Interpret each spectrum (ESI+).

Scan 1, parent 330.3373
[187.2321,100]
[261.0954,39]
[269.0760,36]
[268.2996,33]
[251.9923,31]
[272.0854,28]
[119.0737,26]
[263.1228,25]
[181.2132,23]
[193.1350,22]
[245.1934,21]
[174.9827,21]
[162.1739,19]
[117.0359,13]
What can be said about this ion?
Best ion formula, uncertain: C20H44NO2+. Much of the strong signal is not assigned to this ion. It comes off at 32.5 min.

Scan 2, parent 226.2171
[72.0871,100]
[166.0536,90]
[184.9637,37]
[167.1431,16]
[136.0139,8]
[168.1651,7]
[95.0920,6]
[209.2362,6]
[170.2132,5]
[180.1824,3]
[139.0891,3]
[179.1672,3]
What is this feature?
Best ion formula, uncertain: C14H28NO+. A better scan would help confirm this. Much of the strong signal is not assigned to this ion. It comes off at 32.4 min.

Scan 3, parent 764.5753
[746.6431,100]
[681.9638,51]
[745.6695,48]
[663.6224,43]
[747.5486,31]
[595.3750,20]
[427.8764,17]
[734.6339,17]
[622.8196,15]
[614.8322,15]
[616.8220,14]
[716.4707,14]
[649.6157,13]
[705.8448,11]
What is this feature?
Neutral losses: NH3 to 747.5486. No confident formula. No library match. It comes off at 32.5 min.

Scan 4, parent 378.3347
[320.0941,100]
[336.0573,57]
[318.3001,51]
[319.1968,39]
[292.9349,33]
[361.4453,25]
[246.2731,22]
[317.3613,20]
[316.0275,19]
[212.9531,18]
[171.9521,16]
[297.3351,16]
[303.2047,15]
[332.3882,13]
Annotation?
The ion is C22H45NNaO2+. This ion alone may not settle the call. Much of the strong signal is not assigned to this ion. It comes off at 32.5 min.

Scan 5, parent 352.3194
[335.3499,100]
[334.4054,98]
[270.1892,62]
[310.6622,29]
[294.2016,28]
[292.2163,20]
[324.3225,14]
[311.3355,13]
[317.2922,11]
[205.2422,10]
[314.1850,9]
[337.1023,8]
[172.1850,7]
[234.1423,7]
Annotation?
Best ion formula, uncertain: C20H43NNaO2+. This ion alone may not settle the call. Much of the strong signal is not assigned to this ion. It comes off at 32.5 min.

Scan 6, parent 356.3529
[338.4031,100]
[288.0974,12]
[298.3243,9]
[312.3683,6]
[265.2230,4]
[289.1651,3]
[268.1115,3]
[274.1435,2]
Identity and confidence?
Best ion formula, uncertain: C22H46NO2+. Much of the strong signal is not assigned to this ion. It comes off at 32.4 min.

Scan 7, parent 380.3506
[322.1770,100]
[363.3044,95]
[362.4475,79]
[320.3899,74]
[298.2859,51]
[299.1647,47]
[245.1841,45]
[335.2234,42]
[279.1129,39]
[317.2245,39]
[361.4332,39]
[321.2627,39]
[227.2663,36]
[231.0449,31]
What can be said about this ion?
Best ion formula, uncertain: C22H47NNaO2+. This ion alone may not settle the call. Much of the strong signal is not assigned to this ion. It comes off at 32.5 min.

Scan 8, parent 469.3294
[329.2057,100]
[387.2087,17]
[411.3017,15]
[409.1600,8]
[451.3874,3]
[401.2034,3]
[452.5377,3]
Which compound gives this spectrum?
Best ion formula, uncertain: C28H46NaO4+. A better scan would help confirm this. It comes off at 32.5 min.

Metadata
Organism: Homo sapiens
Acquired on: LTQ Orbitrap Velos
Preparation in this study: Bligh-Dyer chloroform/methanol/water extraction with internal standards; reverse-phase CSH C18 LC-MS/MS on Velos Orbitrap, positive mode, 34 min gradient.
Run details: time: 48 h; strain: HEK293T; material: cells; treatment: viral protein orf9b plasmid
Title: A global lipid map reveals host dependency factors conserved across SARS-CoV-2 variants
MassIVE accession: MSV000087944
